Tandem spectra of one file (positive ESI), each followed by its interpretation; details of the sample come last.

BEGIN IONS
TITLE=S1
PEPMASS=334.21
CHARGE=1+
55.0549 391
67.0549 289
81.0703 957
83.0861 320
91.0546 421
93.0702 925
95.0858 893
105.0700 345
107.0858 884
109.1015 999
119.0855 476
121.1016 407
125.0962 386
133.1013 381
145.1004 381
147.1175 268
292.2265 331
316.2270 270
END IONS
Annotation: Small ions: 147.1175 C11H15+, 125.0962 C8H13O+, 119.0855 C9H11+, 109.1015 C8H13+, 107.0858 C8H11+, 105.0700 C8H9+, 95.0858 C7H11+, 93.0702 C7H9+, 91.0546 C7H7+, 83.0861 C6H11+, 81.0703 C6H9+, 67.0549 C5H7+, 55.0549 C4H7+. tR 265 s.

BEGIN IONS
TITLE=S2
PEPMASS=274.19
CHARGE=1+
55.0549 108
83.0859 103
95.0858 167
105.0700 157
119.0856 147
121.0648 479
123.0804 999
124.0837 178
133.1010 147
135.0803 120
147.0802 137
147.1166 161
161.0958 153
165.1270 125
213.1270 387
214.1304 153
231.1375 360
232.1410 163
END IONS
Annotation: Small ions: 147.1166 C11H15+, 123.0804 C8H11O+, 121.0648 C8H9O+, 119.0856 C9H11+, 105.0700 C8H9+, 95.0858 C7H11+, 83.0859 C6H11+, 55.0549 C4H7+. tR 269 s.

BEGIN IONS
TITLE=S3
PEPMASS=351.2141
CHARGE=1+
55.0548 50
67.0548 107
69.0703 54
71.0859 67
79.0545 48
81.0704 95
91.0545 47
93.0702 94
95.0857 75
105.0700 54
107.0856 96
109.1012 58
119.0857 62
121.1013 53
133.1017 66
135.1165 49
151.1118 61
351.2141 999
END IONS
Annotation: Small ions: 151.1118 C10H15O+, 119.0857 C9H11+, 109.1012 C8H13+, 107.0856 C8H11+, 105.0700 C8H9+, 95.0857 C7H11+, 93.0702 C7H9+, 91.0545 C7H7+, 81.0704 C6H9+, 79.0545 C6H7+, 71.0859 C5H11+, 69.0703 C5H9+, 67.0548 C5H7+, 55.0548 C4H7+. tR 264 s.

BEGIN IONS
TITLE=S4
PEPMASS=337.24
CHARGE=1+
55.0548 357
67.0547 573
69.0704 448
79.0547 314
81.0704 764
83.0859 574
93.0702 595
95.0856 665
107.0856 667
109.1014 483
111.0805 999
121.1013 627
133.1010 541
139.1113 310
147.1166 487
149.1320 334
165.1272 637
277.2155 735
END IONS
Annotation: Small ions: 147.1166 C11H15+, 111.0805 C7H11O+, 109.1014 C8H13+, 107.0856 C8H11+, 95.0856 C7H11+, 93.0702 C7H9+, 83.0859 C6H11+, 81.0704 C6H9+, 79.0547 C6H7+, 69.0704 C5H9+, 67.0547 C5H7+, 55.0548 C4H7+. tR 273 s.

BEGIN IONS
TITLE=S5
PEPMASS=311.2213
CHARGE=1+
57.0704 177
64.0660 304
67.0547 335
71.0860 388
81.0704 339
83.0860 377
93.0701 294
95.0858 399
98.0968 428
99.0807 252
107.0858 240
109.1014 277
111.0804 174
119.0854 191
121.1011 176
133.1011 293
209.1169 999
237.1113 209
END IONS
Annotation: Small ions: 119.0854 C9H11+, 111.0804 C7H11O+, 109.1014 C8H13+, 107.0858 C8H11+, 99.0807 C6H11O+, 98.0968 C6H12N+, 95.0858 C7H11+, 93.0701 C7H9+, 83.0860 C6H11+, 81.0704 C6H9+, 71.0860 C5H11+, 67.0547 C5H7+, 57.0704 C4H9+. tR 271 s.

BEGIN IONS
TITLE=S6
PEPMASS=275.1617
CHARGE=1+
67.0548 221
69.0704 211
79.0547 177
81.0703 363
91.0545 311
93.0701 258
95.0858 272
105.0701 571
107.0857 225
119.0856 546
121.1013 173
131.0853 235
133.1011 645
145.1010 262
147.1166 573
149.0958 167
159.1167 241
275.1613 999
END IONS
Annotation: Small ions: 147.1166 C11H15+, 119.0856 C9H11+, 107.0857 C8H11+, 105.0701 C8H9+, 95.0858 C7H11+, 93.0701 C7H9+, 91.0545 C7H7+, 81.0703 C6H9+, 79.0547 C6H7+, 69.0704 C5H9+, 67.0548 C5H7+. tR 262 s.

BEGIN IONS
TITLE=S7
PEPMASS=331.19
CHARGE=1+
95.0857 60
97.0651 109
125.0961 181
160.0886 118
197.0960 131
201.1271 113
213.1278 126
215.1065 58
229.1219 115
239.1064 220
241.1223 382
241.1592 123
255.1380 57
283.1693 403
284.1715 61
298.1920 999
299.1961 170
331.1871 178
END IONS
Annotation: Small ions: 125.0961 C8H13O+, 97.0651 C6H9O+, 95.0857 C7H11+. tR 260 s.

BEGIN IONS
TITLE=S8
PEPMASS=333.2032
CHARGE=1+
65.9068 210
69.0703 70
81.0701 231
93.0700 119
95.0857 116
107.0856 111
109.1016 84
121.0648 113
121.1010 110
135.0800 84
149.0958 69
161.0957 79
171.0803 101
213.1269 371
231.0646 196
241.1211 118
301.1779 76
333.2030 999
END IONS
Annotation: Small ions: 121.0648 C8H9O+, 109.1016 C8H13+, 107.0856 C8H11+, 95.0857 C7H11+, 93.0700 C7H9+, 81.0701 C6H9+, 69.0703 C5H9+. tR 269 s.

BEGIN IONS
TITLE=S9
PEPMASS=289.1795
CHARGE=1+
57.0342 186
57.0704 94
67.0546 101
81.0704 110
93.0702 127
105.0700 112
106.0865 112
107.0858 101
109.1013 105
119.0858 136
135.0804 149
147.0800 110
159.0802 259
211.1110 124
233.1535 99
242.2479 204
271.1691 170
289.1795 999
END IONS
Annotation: Small ions: 135.0804 C9H11O+, 119.0858 C9H11+, 109.1013 C8H13+, 107.0858 C8H11+, 105.0700 C8H9+, 93.0702 C7H9+, 81.0704 C6H9+, 67.0546 C5H7+, 57.0704 C4H9+, 57.0342 C3H5O+. tR 262 s.

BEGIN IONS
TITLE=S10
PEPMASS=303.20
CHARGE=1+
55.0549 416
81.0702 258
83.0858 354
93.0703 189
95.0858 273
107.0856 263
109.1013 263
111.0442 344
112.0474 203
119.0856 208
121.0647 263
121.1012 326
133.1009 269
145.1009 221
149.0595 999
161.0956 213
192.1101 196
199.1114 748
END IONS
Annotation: Small ions: 109.1013 C8H13+, 95.0858 C7H11+, 93.0703 C7H9+, 83.0858 C6H11+, 81.0702 C6H9+, 55.0549 C4H7+. tR 268 s.

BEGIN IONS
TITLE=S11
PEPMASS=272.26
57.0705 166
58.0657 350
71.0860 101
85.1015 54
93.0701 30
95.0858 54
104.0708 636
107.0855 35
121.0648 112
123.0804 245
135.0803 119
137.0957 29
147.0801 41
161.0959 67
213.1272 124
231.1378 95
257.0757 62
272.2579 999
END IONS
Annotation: Small ions: 104.0708 C4H10NO2+, 85.1015 C6H13+, 71.0860 C5H11+, 58.0657 C3H8N+, 57.0705 C4H9+. tR 271 s.

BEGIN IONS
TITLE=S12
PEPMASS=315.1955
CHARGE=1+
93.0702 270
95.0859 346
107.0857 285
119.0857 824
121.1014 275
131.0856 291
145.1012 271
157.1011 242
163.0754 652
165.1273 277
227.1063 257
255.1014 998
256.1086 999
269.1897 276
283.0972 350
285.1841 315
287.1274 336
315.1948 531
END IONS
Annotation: Small ions: 157.1011 C12H13+, 145.1012 C11H13+, 131.0856 C10H11+, 119.0857 C9H11+, 107.0857 C8H11+, 95.0859 C7H11+, 93.0702 C7H9+. tR 265 s.

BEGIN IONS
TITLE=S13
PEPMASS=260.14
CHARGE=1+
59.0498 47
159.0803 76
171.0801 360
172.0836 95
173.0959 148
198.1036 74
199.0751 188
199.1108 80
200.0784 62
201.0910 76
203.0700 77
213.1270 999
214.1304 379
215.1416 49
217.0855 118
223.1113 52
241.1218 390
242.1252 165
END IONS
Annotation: Likely calcium adduct ion: CaC10H24N2O3+. Confidence 0.57. tR 267 s.

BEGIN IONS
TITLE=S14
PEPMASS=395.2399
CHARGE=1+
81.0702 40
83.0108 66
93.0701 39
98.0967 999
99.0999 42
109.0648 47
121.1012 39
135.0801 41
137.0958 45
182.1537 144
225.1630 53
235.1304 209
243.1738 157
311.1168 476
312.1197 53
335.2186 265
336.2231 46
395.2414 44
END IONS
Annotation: Small ions: 98.0967 C6H12N+. tR 263 s.

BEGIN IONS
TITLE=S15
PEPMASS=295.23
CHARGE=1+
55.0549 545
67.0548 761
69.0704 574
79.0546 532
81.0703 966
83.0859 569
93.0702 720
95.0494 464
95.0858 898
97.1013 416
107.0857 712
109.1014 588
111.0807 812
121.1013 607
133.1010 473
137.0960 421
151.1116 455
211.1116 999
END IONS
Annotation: Small ions: 95.0858 C7H11+, 95.0494 C6H7O+, 93.0702 C7H9+, 83.0859 C6H11+, 81.0703 C6H9+, 79.0546 C6H7+, 69.0704 C5H9+, 67.0548 C5H7+, 55.0549 C4H7+. tR 263 s.

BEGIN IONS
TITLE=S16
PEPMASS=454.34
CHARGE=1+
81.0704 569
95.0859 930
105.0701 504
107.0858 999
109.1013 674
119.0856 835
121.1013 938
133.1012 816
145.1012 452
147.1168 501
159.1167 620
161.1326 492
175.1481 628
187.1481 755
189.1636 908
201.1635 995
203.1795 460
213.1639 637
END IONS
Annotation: Ion C30H45O3+, likely [M+H-H2O]+ of C30H46O4; structure open. The selected precursor is its M+1 isotope peak. Confidence 0.70. tR 261 s.

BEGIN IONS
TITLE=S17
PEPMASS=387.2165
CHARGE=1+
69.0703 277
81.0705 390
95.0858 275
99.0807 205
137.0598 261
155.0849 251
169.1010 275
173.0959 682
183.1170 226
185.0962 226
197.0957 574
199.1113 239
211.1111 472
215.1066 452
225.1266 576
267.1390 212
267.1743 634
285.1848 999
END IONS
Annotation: Small ions: 169.1010 C13H13+, 99.0807 C6H11O+, 95.0858 C7H11+, 81.0705 C6H9+, 69.0703 C5H9+. tR 272 s.

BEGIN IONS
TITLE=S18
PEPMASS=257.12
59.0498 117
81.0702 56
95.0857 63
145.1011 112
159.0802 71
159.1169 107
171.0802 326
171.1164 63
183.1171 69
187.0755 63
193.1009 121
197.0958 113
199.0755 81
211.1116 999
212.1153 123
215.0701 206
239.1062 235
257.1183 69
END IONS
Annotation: Small ions: 95.0857 C7H11+, 81.0702 C6H9+, 59.0498 C3H7O+. tR 272 s.

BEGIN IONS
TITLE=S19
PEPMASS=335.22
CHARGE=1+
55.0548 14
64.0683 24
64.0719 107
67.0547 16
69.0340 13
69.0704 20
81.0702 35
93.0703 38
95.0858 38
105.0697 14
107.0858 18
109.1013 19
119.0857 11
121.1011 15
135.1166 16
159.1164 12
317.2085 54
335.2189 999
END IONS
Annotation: Small ions: 119.0857 C9H11+, 109.1013 C8H13+, 107.0858 C8H11+, 105.0697 C8H9+, 95.0858 C7H11+, 93.0703 C7H9+, 81.0702 C6H9+, 69.0704 C5H9+, 69.0340 C4H5O+, 67.0547 C5H7+, 55.0548 C4H7+. tR 269 s.

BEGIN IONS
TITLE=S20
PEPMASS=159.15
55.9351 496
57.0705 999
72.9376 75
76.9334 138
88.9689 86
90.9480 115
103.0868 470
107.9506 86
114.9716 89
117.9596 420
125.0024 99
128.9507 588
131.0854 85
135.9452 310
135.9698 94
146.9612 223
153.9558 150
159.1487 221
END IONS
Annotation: Small ions: 103.0868 C4H11N2O+, 57.0705 C4H9+. tR 271 s.

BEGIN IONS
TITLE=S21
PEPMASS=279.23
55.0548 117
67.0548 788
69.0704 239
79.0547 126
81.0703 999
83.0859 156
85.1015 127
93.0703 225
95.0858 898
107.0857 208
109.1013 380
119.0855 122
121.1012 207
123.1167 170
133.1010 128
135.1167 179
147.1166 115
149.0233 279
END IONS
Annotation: Small ions: 147.1166 C11H15+, 123.1167 C9H15+, 119.0855 C9H11+, 109.1013 C8H13+, 107.0857 C8H11+, 85.1015 C6H13+, 83.0859 C6H11+, 79.0547 C6H7+, 69.0704 C5H9+, 67.0548 C5H7+, 55.0548 C4H7+. tR 269 s.

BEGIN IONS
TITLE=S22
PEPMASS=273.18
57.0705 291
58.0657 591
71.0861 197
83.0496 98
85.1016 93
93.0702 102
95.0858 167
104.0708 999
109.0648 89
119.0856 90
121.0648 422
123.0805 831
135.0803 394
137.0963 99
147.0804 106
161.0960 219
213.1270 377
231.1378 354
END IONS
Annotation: Small ions: 137.0963 C9H13O+, 123.0805 C8H11O+, 109.0648 C7H9O+, 104.0708 C4H10NO2+, 95.0858 C7H11+, 93.0702 C7H9+, 85.1016 C6H13+, 83.0496 C5H7O+, 71.0861 C5H11+, 58.0657 C3H8N+, 57.0705 C4H9+. tR 271 s.

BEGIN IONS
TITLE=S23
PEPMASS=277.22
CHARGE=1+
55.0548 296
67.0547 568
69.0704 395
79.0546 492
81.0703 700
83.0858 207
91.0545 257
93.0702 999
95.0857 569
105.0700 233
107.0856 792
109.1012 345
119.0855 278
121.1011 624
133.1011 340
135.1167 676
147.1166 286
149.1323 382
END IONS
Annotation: Small ions: 69.0704 C5H9+, 67.0547 C5H7+, 55.0548 C4H7+. tR 267 s.

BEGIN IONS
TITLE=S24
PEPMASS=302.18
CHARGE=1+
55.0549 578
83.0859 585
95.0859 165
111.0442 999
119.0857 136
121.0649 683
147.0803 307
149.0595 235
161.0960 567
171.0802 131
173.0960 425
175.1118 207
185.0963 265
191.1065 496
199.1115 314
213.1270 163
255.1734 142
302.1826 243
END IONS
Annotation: Small ions: 111.0442 C6H7O2+, 95.0859 C7H11+, 83.0859 C6H11+, 55.0549 C4H7+. tR 268 s.

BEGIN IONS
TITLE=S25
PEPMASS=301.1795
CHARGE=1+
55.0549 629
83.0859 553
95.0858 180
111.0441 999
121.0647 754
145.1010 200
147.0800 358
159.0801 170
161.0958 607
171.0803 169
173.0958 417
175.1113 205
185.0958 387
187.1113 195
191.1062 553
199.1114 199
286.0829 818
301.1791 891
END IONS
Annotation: Small ions: 145.1010 C11H13+, 121.0647 C8H9O+, 111.0441 C6H7O2+, 95.0858 C7H11+, 83.0859 C6H11+, 55.0549 C4H7+. tR 267 s.

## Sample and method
Species: Euphorbiaceae
Instrument: Q-Exactive Plus
Study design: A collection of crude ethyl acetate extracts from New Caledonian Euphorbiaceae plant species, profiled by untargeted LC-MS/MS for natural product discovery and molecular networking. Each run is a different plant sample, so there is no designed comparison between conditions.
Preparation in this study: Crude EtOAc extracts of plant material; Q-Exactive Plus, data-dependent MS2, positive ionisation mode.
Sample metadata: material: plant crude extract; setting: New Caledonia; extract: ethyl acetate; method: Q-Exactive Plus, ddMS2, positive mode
Title: New Caledonian Euphorbiaceae part1
Tags: euphorbiaceae, new-caledonia
Accession: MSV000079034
